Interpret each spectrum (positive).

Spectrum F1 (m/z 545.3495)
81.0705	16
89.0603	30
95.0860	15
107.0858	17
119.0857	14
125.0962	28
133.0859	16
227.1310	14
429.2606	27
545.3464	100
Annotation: Low-mass fragments fit 125.0962 C8H13O+, 119.0857 C9H11+, 107.0858 C8H11+, 95.0860 C7H11+, 89.0603 C4H9O2+, 81.0705 C6H9+. Commonly read as 89.0603 (polyethylene glycol unit), though other structures fit. RT 4.6 min.

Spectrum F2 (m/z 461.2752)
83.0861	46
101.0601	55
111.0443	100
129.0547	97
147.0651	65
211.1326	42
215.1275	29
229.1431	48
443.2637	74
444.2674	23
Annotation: Likely formula C23H40O9 ([M+H]+, ion C23H41O9+). (p = 0.86). RT 4.6 min.
Peaks:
83.0861 C6H11+
101.0601 C5H9O2+
111.0443 C6H7O2+
129.0547 C6H9O3+
147.0651 C6H11O4+
211.1326 C12H19O3+
215.1275 C11H19O4+
229.1431 C12H21O4+
443.2637 C23H39O8+ loss of H2O

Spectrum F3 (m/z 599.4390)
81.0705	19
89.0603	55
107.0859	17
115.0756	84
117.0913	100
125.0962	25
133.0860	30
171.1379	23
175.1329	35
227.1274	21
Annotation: [M+H]+ of C30H62O11; a weak lead is PPG (10), CC(O)COC(C)COC(C)COC(C)COC(C)COC(C)COC(C)COC(C)COC(C)COC(C)CO or something close to it. (p = 0.56). RT 4.6 min.
Peaks:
81.0705 C6H9+
89.0603 C4H9O2+
107.0859 C8H11+
115.0756 C6H11O2+
117.0913 C6H13O2+
125.0962 C8H13O+
171.1379 C10H19O2+
175.1329 C9H19O3+
227.1274 C12H19O4+
Ranked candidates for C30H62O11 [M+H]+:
PPG (10), CC(O)COC(C)COC(C)COC(C)COC(C)COC(C)COC(C)COC(C)COC(C)COC(C)CO 0.28
something else 0.72

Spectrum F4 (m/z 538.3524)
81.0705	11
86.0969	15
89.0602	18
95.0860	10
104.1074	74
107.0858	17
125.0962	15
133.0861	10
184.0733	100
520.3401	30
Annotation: A weak lead: LPC 18:1;O, C26H52NO8P, [M+H]+. (p = 0.57). RT 4.6 min.
Peaks:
81.0705 C6H9+
86.0969 C5H12N+
89.0602 C4H9O2+
95.0860 C7H11+
104.1074 C5H14NO+
107.0858 C8H11+
125.0962 C8H13O+
184.0733 C5H15NO4P+
520.3401 C26H51NO7P+ loss of H2O

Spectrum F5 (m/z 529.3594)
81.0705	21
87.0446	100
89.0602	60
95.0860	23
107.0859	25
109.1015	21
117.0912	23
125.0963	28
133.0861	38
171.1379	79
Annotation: Formula candidates: C26H49N4O7+ (92% of fragment height). Low-mass fragments fit 125.0963 C8H13O+, 117.0912 C6H13O2+, 109.1015 C8H13+, 107.0859 C8H11+, 95.0860 C7H11+, 89.0602 C4H9O2+, 87.0446 C4H7O2+, 81.0705 C6H9+. Commonly read as 89.0602 (polyethylene glycol unit), though other structures fit. RT 4.7 min.

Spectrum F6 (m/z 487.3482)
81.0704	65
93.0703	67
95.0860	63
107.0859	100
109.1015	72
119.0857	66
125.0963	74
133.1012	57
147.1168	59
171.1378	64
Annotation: Formula candidates: C24H47N4O6+ (100% of fragment height). Low-mass fragments fit 147.1168 C11H15+, 125.0963 C8H13O+, 119.0857 C9H11+, 109.1015 C8H13+, 107.0859 C8H11+, 95.0860 C7H11+, 93.0703 C7H9+, 81.0704 C6H9+. RT 4.7 min.

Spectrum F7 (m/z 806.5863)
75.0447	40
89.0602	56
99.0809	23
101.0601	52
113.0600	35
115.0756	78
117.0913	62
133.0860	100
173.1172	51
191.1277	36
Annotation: Likely formula C39H80O15 ([M+NH4]+, ion C39H84NO15+). (p = 0.72). RT 4.7 min.
Peaks:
75.0447 C3H7O2+
89.0602 C4H9O2+
99.0809 C6H11O+
101.0601 C5H9O2+
113.0600 C6H9O2+
115.0756 C6H11O2+
117.0913 C6H13O2+
173.1172 C9H17O3+
191.1277 C9H19O4+

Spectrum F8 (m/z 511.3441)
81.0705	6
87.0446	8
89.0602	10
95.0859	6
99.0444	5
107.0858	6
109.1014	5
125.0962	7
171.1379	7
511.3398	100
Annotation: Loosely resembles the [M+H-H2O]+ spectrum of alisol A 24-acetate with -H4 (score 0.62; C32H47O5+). Low-mass fragments fit 125.0962 C8H13O+, 109.1014 C8H13+, 107.0858 C8H11+, 99.0444 C5H7O2+, 95.0859 C7H11+, 89.0602 C4H9O2+, 87.0446 C4H7O2+, 81.0705 C6H9+. Commonly read as 89.0602 (polyethylene glycol unit), though other structures fit. RT 4.7 min.

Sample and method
Source given for the study: environmental samples
Instrument: Q Exactive
Study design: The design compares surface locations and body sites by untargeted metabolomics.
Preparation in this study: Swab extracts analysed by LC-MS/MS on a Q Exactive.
Material: car surface swab
Area: passenger
Data set: MS Human habitat Group 3
MassIVE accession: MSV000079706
